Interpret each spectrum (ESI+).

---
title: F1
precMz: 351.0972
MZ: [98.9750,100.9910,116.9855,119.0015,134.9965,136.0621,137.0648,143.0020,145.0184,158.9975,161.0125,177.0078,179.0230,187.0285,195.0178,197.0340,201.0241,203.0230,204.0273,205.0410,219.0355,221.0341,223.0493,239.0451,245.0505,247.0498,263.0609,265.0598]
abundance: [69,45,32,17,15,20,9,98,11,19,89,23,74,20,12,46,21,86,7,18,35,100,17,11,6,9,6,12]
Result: Likely calcium adduct ion: CaC12H23O9+. Retention 1.0 min.

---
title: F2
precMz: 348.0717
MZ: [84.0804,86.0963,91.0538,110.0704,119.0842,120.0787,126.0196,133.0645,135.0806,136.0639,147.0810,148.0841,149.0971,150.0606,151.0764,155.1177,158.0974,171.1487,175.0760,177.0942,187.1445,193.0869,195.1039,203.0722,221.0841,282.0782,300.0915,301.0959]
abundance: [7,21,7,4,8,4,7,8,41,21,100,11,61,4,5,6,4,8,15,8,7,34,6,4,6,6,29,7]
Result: Fragments with one fitting formula: 135.0806 C9H11O+, 91.0538 C7H7+, 86.0963 C5H12N+, 84.0804 C5H10N+. Retention 3.6 min.

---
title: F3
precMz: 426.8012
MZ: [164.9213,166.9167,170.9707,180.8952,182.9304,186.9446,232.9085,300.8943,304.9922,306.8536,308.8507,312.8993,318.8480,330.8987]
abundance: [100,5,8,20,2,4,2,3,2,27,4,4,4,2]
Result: Reads as inorganic or metal-containing ion. Retention 0.6 min.

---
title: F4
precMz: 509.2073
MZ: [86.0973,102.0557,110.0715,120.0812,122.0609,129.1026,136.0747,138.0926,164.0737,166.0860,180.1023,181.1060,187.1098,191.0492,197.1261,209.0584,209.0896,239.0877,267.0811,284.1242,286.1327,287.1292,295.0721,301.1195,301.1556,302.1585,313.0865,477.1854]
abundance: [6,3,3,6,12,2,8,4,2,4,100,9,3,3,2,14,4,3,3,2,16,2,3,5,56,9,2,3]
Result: Fragments with one fitting formula: 122.0609 C7H8NO+, 120.0812 C8H10N+, 86.0973 C5H12N+. Retention 3.8 min.

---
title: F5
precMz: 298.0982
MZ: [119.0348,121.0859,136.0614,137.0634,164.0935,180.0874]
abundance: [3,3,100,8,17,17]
assignment: [null,null,"C5H6N5+ protonated adenine",null,"C7H10N5+ (loss of C4H6O3S)","C7H10N5O+ (loss of C4H6O2S)"]
Result: [M+H]+ of C11H15N5O3S, probably 5'-methylthioadenosine, CSCC1OC(n2cnc3c(N)ncnc32)C(O)C1O. Retention 3.4 min.
Candidates for C11H15N5O3S [M+H]+, with the chance of each: 5'-methylthioadenosine, CSCC1OC(n2cnc3c(N)ncnc32)C(O)C1O 71%; something else 29%

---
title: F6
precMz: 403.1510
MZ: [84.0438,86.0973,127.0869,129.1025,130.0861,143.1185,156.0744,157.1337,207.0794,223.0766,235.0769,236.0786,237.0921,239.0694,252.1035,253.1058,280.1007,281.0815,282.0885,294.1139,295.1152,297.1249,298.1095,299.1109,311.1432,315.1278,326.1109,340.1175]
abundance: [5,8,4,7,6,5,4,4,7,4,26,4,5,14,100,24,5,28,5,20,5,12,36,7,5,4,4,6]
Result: Best ion formula, uncertain: C20H23N2O7+. Retention 3.7 min.

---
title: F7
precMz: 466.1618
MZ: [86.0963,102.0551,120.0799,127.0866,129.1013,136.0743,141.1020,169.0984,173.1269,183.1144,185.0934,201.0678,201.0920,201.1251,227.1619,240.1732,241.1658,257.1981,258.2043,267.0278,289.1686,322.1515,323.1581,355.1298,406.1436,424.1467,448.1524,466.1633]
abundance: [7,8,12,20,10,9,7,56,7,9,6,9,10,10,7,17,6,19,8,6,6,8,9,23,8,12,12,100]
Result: Fragments with one fitting formula: 120.0799 C8H10N+, 102.0551 C4H8NO2+, 86.0963 C5H12N+. Retention 3.5 min.

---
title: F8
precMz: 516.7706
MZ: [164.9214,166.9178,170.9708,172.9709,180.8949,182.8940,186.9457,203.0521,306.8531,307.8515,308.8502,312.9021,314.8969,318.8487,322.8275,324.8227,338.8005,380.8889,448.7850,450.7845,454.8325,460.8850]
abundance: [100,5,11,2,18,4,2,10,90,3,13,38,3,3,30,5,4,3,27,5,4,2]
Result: Reads as inorganic or metal-containing ion. Retention 0.6 min.

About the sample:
Source: Kyphosus vaigiensis
Acquired on: maXis
Preparation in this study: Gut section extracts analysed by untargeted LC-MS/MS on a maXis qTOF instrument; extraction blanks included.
Sample metadata: setting: farmed; material: hindgut; treatment: mixed Sargassum and Gracilaria diet
Title: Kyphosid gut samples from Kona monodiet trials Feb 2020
